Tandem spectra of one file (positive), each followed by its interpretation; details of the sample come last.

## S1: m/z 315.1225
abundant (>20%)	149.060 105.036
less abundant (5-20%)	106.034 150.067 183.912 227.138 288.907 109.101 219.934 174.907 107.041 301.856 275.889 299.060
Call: Likely Diethylene glycol dibenzoate, O=C(OCCOCCOC(=O)c1ccccc1)c1ccccc1 (C18H18O5, [M+H]+). This scan alone may not settle the call. Estimated probability 0.81. RT = 7.1 min.
Candidates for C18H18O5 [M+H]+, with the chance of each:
81% Diethylene glycol dibenzoate, O=C(OCCOCCOC(=O)c1ccccc1)c1ccccc1
19% something else

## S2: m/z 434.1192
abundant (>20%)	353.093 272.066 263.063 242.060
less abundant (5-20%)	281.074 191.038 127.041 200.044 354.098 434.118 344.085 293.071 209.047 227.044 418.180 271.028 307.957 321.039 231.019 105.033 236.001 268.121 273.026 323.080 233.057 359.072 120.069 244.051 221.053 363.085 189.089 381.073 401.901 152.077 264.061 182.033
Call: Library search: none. Tentative formulas, best first: C19H20N3O9+, score 0.17; C20H24N3O4S2+, score 0.11. Mass differences fit C6H10O5 to 272.066. RT = 1.3 min

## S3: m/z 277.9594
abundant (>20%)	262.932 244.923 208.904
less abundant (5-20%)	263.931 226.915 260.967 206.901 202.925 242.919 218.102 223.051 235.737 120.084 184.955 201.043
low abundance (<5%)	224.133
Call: Reads as inorganic or metal-containing ion. Estimated probability 0.80. RT = 7.7 min

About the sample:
Species named by the depositors: Colostethus panamansis
Acquired on: maXis
Setting: dorsal skin
Medium: R2A broth
Extract: ethyl acetate
Project: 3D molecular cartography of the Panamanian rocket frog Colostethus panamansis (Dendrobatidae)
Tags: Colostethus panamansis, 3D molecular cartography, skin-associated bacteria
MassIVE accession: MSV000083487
